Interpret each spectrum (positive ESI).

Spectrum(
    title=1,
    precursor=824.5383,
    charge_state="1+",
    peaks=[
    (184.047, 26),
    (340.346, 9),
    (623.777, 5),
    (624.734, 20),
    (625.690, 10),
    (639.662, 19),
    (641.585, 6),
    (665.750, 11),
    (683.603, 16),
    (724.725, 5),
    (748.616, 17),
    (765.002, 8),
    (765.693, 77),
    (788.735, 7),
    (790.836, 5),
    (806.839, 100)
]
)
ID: Best ion formula, uncertain: C45H79NO10P+. A better scan would help confirm this. Some main peaks are unassigned, so the spectrum may be mixed. Retention time: 2679 s.

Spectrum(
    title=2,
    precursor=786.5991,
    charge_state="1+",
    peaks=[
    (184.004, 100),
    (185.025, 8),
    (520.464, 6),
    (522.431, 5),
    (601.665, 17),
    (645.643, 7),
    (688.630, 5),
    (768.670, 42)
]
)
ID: Tentatively the lipid PC 36:2 (C44H85NO8P, [M]+). A better scan would help confirm this. Estimated probability 0.50. Retention time: 2662 s.
Peak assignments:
  601.665: C43H85+

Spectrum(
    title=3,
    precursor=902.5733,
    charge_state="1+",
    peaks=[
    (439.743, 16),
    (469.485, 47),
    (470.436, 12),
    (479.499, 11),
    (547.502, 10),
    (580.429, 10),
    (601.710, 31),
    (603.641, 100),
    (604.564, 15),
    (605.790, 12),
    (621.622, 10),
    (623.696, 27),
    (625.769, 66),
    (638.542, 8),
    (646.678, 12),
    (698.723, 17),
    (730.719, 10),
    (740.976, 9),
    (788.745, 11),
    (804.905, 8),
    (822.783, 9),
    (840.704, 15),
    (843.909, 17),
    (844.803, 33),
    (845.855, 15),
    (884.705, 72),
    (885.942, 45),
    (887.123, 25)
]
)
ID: Best ion formula, uncertain: C47H85NO13P+. This ion alone may not settle the call. Some main peaks are unassigned, so the spectrum may be mixed. Retention time: 2659 s.

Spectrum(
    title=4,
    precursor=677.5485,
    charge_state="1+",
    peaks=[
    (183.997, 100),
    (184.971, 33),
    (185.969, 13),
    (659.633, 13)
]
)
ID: Likely inorganic or metal-containing ion. A better scan would help confirm this. Estimated probability 0.71. Retention time: 2676 s.

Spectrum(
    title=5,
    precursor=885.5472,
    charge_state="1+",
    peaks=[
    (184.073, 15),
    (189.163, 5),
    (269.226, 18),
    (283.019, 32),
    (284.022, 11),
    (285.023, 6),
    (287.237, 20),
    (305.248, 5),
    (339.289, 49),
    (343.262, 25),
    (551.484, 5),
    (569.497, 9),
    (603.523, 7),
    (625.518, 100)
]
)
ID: Probably PI 38:5, C47H81O13P, as [M+H]+. This ion alone may not settle the call. Estimated probability 0.89. Retention time: 2673 s.
Peak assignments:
  184.073: C9H12O4+•
  189.163: C14H21+
  269.226: C20H29+
  287.237: C20H31O+
  305.248: C20H33O2+
  339.289: C21H39O3+
  343.262: C23H35O2+
  551.484: C38H63O2+

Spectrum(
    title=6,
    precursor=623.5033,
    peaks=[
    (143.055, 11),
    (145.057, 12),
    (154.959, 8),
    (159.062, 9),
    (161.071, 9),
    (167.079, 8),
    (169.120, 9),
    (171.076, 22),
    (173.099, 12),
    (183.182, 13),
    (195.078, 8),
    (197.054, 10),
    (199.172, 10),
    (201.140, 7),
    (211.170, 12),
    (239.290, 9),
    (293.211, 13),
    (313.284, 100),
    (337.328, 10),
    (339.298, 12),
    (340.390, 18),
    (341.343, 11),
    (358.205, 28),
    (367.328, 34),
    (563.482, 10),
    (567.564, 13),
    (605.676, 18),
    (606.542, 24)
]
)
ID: Composition C41H67O4+; not identified further. A better scan would help confirm this. Some main peaks are unassigned, so the spectrum may be mixed. Retention time: 2656 s.

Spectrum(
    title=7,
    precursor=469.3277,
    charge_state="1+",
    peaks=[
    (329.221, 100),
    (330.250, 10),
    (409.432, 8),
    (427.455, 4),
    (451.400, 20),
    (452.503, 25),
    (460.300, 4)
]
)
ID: Best ion formula, uncertain: C28H46NaO4+. This ion alone may not settle the call. Retention time: 2661 s.

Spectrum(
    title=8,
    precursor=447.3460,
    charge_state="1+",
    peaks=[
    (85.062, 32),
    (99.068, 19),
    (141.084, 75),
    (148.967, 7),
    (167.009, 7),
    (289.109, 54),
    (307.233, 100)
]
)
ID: Best ion formula, uncertain: C28H47O4+. A better scan would help confirm this. Some main peaks are unassigned, so the spectrum may be mixed. Retention time: 2660 s.

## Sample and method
Organism or sample type: Papio anubis
MS platform: LTQ Orbitrap Velos (Thermo Scientific)
Material: fetal cardiac tissue
Data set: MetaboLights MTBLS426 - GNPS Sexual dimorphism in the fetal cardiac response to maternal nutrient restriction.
